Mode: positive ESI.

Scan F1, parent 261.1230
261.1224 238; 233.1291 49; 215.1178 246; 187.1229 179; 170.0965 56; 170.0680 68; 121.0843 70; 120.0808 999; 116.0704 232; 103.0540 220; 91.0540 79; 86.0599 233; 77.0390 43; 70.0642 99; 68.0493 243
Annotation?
Ion C14H17N2O3+, likely [M+H]+ of C14H16N2O3; structure open. This scan alone may not settle the call. It comes off at 7.3 min.
Ranked candidates for C14H16N2O3 [M+H]+: cyclo(-L-Phe-D-6-Hyp), O=C1C(Cc2ccccc2)N=C(O)C2(O)CCCN12 13%; cyclo(Phe-4-Hyp), O=C1C(Cc2ccccc2)N=C(O)C2CC(O)CN12 5%; O=C(O)C(Cc1ccccc1)NC(=O)C1CC=CN1 (in silico) 4%; 3S-hydroxylcyclo(S-Pro-S-Phe), O=C1NC(Cc2ccccc2)C(=O)N2C(O)CCC12 4%; not listed 74%

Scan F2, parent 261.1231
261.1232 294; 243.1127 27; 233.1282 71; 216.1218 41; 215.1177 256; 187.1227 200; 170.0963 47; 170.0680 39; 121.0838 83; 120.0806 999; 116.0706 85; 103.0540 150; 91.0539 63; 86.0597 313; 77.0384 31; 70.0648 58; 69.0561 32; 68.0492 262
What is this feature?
Main product ions: 215.1177 C13H15N2O+, 120.0806 C8H10N+, 86.0597 C4H8NO+, 68.0492 C4H6N+. [M+H]+ of C14H16N2O3; probably cyclo(-L-Phe-D-6-Hyp), O=C1C(Cc2ccccc2)N=C(O)C2(O)CCCN12 or a near isomer. Class: Carboxylic acids and derivatives. It comes off at 7.3 min.
Ranked candidates for C14H16N2O3 [M+H]+: cyclo(Phe-4-Hyp), O=C1C(Cc2ccccc2)N=C(O)C2CC(O)CN12 30%; cyclo(-L-Phe-D-6-Hyp), O=C1C(Cc2ccccc2)N=C(O)C2(O)CCCN12 22%; O=C1NC(Cc2ccccc2)C(=O)N2CCC(O)C12 8%; 3S-hydroxylcyclo(S-Pro-S-Phe), O=C1NC(Cc2ccccc2)C(=O)N2C(O)CCC12 6%; not listed 34%

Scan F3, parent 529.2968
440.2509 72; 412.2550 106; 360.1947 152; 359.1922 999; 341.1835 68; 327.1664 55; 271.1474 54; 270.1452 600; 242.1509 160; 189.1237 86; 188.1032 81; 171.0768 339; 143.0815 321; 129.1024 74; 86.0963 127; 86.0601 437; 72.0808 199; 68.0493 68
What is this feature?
Assigned ions: 359.1922 C15H27N4O6+, 270.1452 C12H20N3O4+, 86.0601 C4H8NO+. Ion C23H41N6O8+, likely [M+H]+ of C23H40N6O8; structure open. Class: Carboxylic acids and derivatives. It comes off at 7.3 min.

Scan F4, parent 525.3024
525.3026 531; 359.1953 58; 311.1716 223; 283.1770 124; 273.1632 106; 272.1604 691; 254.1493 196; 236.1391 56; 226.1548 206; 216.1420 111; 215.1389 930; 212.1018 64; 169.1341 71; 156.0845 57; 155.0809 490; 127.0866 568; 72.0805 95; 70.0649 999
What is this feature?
Assigned ions: 272.1604 C12H22N3O4+, 215.1389 C10H19N2O3+, 70.0649 C4H8N+. Best ion formula, uncertain: C24H41N6O7+. It comes off at 7.4 min.

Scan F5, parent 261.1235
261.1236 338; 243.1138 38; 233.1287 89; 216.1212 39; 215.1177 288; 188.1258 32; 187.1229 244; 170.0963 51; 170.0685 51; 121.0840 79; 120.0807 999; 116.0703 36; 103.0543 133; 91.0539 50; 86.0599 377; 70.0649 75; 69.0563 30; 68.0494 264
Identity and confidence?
Fragment formulas: 215.1177 C13H15N2O+, 187.1229 C12H15N2+, 120.0807 C8H10N+, 103.0543 C8H7+, 86.0599 C4H8NO+, 68.0494 C4H6N+. [M+H]+ of C14H16N2O3; probably cyclo(-L-Phe-D-6-Hyp), O=C1C(Cc2ccccc2)N=C(O)C2(O)CCCN12 or a near isomer. Class: Carboxylic acids and derivatives. It comes off at 7.4 min.
Ranked candidates for C14H16N2O3 [M+H]+: cyclo(Phe-4-Hyp), O=C1C(Cc2ccccc2)N=C(O)C2CC(O)CN12 30%; cyclo(-L-Phe-D-6-Hyp), O=C1C(Cc2ccccc2)N=C(O)C2(O)CCCN12 22%; O=C1NC(Cc2ccccc2)C(=O)N2CCC(O)C12 8%; 3S-hydroxylcyclo(S-Pro-S-Phe), O=C1NC(Cc2ccccc2)C(=O)N2C(O)CCC12 6%; not listed 34%

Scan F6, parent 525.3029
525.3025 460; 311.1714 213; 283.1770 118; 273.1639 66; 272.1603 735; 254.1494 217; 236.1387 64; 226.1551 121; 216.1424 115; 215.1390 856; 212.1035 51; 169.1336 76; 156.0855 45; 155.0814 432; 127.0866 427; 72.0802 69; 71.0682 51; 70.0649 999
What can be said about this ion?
Assigned ions: 215.1390 C10H19N2O3+, 70.0649 C4H8N+. Best ion formula, uncertain: C24H41N6O7+. It comes off at 7.4 min.

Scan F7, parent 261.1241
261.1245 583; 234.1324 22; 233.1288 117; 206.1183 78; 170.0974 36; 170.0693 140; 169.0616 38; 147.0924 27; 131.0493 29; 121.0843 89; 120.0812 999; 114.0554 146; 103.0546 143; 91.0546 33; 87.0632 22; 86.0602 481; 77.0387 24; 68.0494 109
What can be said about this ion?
Likely cyclo(Phe-4-Hyp), O=C1C(Cc2ccccc2)N=C(O)C2CC(O)CN12 (C14H16N2O3, [M+H]+). Class: Carboxylic acids and derivatives. It comes off at 7.6 min.
Ranked candidates for C14H16N2O3 [M+H]+: cyclo(Phe-4-Hyp), O=C1C(Cc2ccccc2)N=C(O)C2CC(O)CN12 71%; cyclo(-L-Phe-D-6-Hyp), O=C1C(Cc2ccccc2)N=C(O)C2(O)CCCN12 10%; not listed 19%

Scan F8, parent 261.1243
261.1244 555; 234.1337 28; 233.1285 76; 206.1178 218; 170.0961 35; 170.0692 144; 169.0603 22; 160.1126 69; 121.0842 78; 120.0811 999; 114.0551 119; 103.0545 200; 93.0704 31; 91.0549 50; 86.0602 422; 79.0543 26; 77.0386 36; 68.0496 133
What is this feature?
Tentatively cyclo(Phe-4-Hyp), O=C1C(Cc2ccccc2)N=C(O)C2CC(O)CN12 or a related isomer (C14H16N2O3, [M+H]+). Class: Carboxylic acids and derivatives. It comes off at 7.6 min.
Ranked candidates for C14H16N2O3 [M+H]+: cyclo(Phe-4-Hyp), O=C1C(Cc2ccccc2)N=C(O)C2CC(O)CN12 35%; cyclo(-L-Phe-D-6-Hyp), O=C1C(Cc2ccccc2)N=C(O)C2(O)CCCN12 29%; 3S-hydroxylcyclo(S-Pro-S-Phe), O=C1NC(Cc2ccccc2)C(=O)N2C(O)CCC12 4%; not listed 32%

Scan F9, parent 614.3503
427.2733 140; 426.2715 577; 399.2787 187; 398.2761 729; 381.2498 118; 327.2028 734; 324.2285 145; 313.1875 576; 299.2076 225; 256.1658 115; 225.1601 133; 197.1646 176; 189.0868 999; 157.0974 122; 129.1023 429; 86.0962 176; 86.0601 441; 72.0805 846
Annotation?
Fragments: 189.0868 C7H13N2O4+, 86.0601 C4H8NO+, 72.0805 C4H10N+. Ion C27H48N7O9+, likely [M+H]+ of C27H47N7O9; structure open. It comes off at 7.7 min.

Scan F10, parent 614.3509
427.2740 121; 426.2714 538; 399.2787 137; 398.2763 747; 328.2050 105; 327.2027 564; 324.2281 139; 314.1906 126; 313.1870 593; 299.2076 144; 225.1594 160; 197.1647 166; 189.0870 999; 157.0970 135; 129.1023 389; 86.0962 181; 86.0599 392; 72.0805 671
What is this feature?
Ion C27H48N7O9+, likely [M+H]+ of C27H47N7O9; structure open. It comes off at 7.8 min.

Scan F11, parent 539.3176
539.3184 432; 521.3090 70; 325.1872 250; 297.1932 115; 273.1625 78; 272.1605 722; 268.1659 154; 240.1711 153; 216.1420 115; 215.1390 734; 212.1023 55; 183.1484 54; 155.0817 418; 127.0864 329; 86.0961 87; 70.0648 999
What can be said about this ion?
Assigned ions: 272.1605 C12H22N3O4+, 215.1390 C10H19N2O3+, 155.0817 C7H11N2O2+, 70.0648 C4H8N+. Tentatively CCC(C)C(NC(=O)C1CCCN1C(=O)CN)C(=O)NCC(=O)N1CCCC1C(=O)NC(C(=O)O)C(C)C or a related isomer (C25H42N6O7, [M+H]+). Class: Polypeptides. It comes off at 7.9 min.
Ranked candidates for C25H42N6O7 [M+H]+: CCC(C)C(NC(=O)C1CCCN1C(=O)CN)C(=O)NCC(=O)N1CCCC1C(=O)NC(C(=O)O)C(C)C 33%; CC(C)CC(NC(=O)C1CCCN1C(=O)CN)C(=O)NCC(=O)N1CCCC1C(=O)NC(C(=O)O)C(C)C (in silico) 5%; not listed 62%

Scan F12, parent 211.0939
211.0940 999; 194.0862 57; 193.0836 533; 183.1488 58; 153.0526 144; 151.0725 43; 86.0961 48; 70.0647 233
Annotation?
Losses from the precursor: H2O to 193.0836. By mass alone: 70.0647 C4H8N+. Commonly read as 70.0647 (proline immonium), though other structures fit. It comes off at 8.0 min.

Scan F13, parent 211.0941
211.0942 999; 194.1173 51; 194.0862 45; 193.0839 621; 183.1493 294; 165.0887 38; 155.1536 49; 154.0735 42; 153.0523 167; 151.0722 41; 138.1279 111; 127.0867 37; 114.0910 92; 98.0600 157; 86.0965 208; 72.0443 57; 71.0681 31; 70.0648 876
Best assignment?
Losses from the precursor: H2O to 193.0839. By mass alone: 72.0443 C3H6NO+, 70.0648 C4H8N+. Commonly read as 70.0648 (proline immonium), though other structures fit. It comes off at 8.1 min.

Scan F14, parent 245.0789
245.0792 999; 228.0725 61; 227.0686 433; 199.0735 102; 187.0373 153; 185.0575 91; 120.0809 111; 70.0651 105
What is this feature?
Losses from the precursor: H2O to 227.0686, CH2O2 to 199.0735, C2H4O2 to 185.0575. By mass alone: 70.0651 C4H8N+. Commonly read as 70.0651 (proline immonium), though other structures fit. It comes off at 8.7 min.

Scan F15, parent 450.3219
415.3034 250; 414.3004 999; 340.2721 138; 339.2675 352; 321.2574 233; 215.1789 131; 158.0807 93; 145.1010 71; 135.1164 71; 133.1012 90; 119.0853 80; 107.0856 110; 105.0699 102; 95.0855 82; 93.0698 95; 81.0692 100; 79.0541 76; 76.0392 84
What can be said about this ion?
[M+H]+ of C26H43NO5; probably Glycoursodeoxycholic acid, CC(CCC(=O)NCC(=O)O)C1CCC2C3C(O)CC4CC(O)CCC4(C)C3CCC12C or a near isomer. Class: Steroids and steroid derivatives. This scan alone may not settle the call. It comes off at 13.4 min.
Ranked candidates for C26H43NO5 [M+H]+: Glycoursodeoxycholic acid, CC(CCC(=O)NCC(=O)O)C1CCC2C3C(O)CC4CC(O)CCC4(C)C3CCC12C 22%; Glycohyodeoxycholic acid, CC(CCC(=O)NCC(=O)O)C1CCC2C3CC(O)C4CC(O)CCC4(C)C3CCC12C 11%; glycodeoxycholic acid, CC(CCC(=O)NCC(=O)O)C1CCC2C3CCC4CC(O)CCC4(C)C3CC(O)C12C 10%; not listed 57%

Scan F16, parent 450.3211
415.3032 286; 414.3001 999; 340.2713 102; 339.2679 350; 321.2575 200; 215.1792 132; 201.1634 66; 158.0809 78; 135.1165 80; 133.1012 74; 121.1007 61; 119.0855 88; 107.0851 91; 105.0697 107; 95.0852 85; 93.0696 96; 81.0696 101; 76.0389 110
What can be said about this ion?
Glycoursodeoxycholic acid, CC(CCC(=O)NCC(=O)O)C1CCC2C3C(O)CC4CC(O)CCC4(C)C3CCC12C or a close isomer (C26H43NO5, [M+H]+). Class: Steroids and steroid derivatives. This scan alone may not settle the call. It comes off at 13.4 min.
Ranked candidates for C26H43NO5 [M+H]+: Glycoursodeoxycholic acid, CC(CCC(=O)NCC(=O)O)C1CCC2C3C(O)CC4CC(O)CCC4(C)C3CCC12C 25%; Glycohyodeoxycholic acid, CC(CCC(=O)NCC(=O)O)C1CCC2C3CC(O)C4CC(O)CCC4(C)C3CCC12C 13%; glycodeoxycholic acid, CC(CCC(=O)NCC(=O)O)C1CCC2C3CCC4CC(O)CCC4(C)C3CC(O)C12C 11%; not listed 51%

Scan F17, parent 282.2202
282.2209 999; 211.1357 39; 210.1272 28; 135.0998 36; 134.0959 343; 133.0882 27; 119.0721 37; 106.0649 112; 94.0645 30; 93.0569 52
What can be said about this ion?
Main product ions: 210.1272 C15H16N+, 134.0959 C9H12N+, 106.0649 C7H8N+, 94.0645 C6H8N+. Tentatively N-phenyl-4-(2,4,4-trimethylpentan-2-yl)aniline, CC(C)(C)CC(C)(C)c1ccc(Nc2ccccc2)cc1 (C20H27N, [M+H]+). It comes off at 19.0 min.
Ranked candidates for C20H27N [M+H]+: N-phenyl-4-(2,4,4-trimethylpentan-2-yl)aniline, CC(C)(C)CC(C)(C)c1ccc(Nc2ccccc2)cc1 55%; DBDPA, CC(C)(C)c1ccc(Nc2ccc(C(C)(C)C)cc2)cc1 10%; 4-(2-methylheptan-2-yl)-N-phenylaniline, CCCCCC(C)(C)c1ccc(Nc2ccccc2)cc1 6%; not listed 29%

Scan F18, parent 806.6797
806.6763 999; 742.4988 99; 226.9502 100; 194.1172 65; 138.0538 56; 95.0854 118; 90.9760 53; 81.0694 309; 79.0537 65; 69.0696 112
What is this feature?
By mass alone: 95.0854 C7H11+, 81.0694 C6H9+, 79.0537 C6H7+, 69.0696 C5H9+. It comes off at 21.7 min.

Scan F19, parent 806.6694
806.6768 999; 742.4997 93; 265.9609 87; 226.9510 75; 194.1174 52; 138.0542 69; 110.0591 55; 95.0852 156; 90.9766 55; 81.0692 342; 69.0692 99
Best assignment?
By mass alone: 95.0852 C7H11+, 81.0692 C6H9+, 69.0692 C5H9+. It comes off at 21.7 min.

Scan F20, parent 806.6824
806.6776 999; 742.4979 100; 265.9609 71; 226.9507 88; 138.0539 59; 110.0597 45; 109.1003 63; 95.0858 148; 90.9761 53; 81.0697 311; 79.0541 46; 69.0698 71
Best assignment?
By mass alone: 109.1003 C8H13+, 95.0858 C7H11+, 81.0697 C6H9+, 79.0541 C6H7+, 69.0698 C5H9+. It comes off at 21.8 min.

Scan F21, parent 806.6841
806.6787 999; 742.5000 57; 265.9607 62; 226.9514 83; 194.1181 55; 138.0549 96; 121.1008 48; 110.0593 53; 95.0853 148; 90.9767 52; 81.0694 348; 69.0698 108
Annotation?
By mass alone: 121.1008 C9H13+, 95.0853 C7H11+, 81.0694 C6H9+, 69.0698 C5H9+. It comes off at 21.8 min.

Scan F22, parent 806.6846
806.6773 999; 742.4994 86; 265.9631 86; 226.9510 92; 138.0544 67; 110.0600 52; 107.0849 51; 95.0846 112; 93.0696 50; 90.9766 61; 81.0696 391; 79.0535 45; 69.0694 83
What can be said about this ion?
By mass alone: 107.0849 C8H11+, 93.0696 C7H9+, 81.0696 C6H9+, 79.0535 C6H7+, 69.0694 C5H9+. It comes off at 21.8 min.

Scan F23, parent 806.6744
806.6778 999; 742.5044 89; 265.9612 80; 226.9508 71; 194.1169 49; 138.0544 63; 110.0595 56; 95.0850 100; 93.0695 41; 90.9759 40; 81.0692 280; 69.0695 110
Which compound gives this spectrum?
By mass alone: 95.0850 C7H11+, 93.0695 C7H9+, 81.0692 C6H9+, 69.0695 C5H9+. It comes off at 21.9 min.

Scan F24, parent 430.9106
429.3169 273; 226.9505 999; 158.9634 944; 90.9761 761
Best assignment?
Reads as inorganic or metal-containing ion. It comes off at 21.9 min.

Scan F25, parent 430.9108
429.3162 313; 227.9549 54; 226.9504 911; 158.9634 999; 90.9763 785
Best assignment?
Reads as inorganic or metal-containing ion. It comes off at 22.0 min.

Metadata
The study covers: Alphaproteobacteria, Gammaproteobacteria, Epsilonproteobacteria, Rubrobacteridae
MS platform: maXis
Study design: Sixty difficult-to-grow marine and terrestrial bacterial strains from four phyla were cultivated and their intracellular metabolomes profiled by LC-MS/MS. The aim was to compare metabolic potential across strains and phyla and pre-select promising producers of novel natural products. The design has one extract per strain and no treatment groups.
Preparation in this study: Cultures (100 mL, mostly ASW/HD 1:10) grown 3-5 days; biomass extracted with acetone, reconstituted in acetonitrile; UPLC C18 column, positive ESI, Bruker maXis HD QToF, data-dependent MS/MS.
Run details: material: bacterial cells; extract: acetone extract of biomass; method: C18 reversed phase, positive ESI, maXis QToF
Dataset: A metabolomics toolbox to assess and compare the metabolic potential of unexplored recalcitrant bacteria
